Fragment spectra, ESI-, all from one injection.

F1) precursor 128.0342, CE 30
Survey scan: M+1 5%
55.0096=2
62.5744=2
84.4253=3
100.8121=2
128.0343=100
Best ion formula, uncertain: C5H6NO3-. A better scan would help confirm this. RT = 731 s

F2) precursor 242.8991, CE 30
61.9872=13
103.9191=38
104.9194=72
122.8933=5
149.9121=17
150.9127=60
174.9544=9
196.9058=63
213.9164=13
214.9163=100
Likely inorganic or metal-containing ion. Confidence 0.80. RT = 735 s

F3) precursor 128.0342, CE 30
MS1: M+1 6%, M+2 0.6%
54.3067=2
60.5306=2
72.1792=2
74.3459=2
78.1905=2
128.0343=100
Best ion formula, uncertain: C5H6NO3-. A better scan would help confirm this. RT = 735 s

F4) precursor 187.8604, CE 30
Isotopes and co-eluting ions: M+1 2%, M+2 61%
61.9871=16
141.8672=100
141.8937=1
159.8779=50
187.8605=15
Likely inorganic or metal-containing ion. Confidence 0.80. RT = 737 s

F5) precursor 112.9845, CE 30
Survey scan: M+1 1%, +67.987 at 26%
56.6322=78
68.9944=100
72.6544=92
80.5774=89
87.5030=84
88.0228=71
Best ion formula, uncertain: C2F3O2-. A better scan would help confirm this. Much of the strong signal is not assigned to this ion. RT = 737 s

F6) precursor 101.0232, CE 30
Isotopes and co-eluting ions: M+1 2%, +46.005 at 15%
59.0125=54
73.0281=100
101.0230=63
Composition C4H5O3-; not identified further. Confidence 0.91. RT = 738 s.
Assigned peaks: 101.0230: C4H5O3- (precursor); 73.0281: C3H5O2- loss of CO; 59.0125: C2H3O2- loss of C2H2O

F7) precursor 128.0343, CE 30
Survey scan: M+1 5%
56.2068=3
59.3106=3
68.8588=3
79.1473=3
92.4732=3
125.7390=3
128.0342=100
Best ion formula, uncertain: C5H6NO3-. A better scan would help confirm this. RT = 739 s

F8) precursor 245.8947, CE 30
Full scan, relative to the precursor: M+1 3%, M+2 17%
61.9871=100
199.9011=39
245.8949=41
Likely inorganic or metal-containing ion. A better scan would help confirm this. Confidence 0.78. RT = 739 s

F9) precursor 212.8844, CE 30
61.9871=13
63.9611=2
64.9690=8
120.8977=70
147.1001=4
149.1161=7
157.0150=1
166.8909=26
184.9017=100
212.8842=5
Likely inorganic or metal-containing ion. Confidence 0.80. RT = 739 s

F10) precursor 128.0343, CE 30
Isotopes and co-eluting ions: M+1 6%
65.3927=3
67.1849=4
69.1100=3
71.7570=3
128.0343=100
Best ion formula, uncertain: C5H6NO3-. A better scan would help confirm this. RT = 742 s

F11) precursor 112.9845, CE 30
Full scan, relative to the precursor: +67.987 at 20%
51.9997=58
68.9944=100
[M-H]- of C2HF3O2, probably Trifluoroacetic acid, O=C(O)C(F)(F)F. Likely class: Carboxylic acids and derivatives. A better scan would help confirm this. Confidence 0.77. RT = 745 s.
Assigned peaks: 68.9944: CF3- loss of CO2
Possible structures for C2HF3O2 [M-H]- (probability): Trifluoroacetic acid, O=C(O)C(F)(F)F 0.77; not listed 0.23

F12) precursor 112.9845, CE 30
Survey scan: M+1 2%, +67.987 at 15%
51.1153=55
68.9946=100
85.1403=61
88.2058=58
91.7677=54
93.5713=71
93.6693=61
Composition C2F3O2-; not identified further. A better scan would help confirm this. Much of the strong signal is not assigned to this ion. RT = 748 s

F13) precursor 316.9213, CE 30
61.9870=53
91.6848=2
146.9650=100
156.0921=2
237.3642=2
Likely salt cluster ion: N4O12Na3-. A better scan would help confirm this. Confidence 0.90. RT = 751 s

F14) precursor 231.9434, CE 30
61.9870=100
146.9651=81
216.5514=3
Likely inorganic or metal-containing ion. Confidence 0.80. RT = 754 s

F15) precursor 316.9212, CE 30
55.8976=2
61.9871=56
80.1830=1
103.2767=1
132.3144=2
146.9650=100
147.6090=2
Likely salt cluster ion: N4O12Na3-. Confidence 0.88. RT = 755 s

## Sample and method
Sample origin: Arabidopsis thaliana
Mass spectrometer: Thermo Q Exactive HF hybrid Orbitrap
Method: HILIC amide, negative mode
Material: plant tissue
Dataset: Arabidopsis Nit1 knockout metabolomics
Repository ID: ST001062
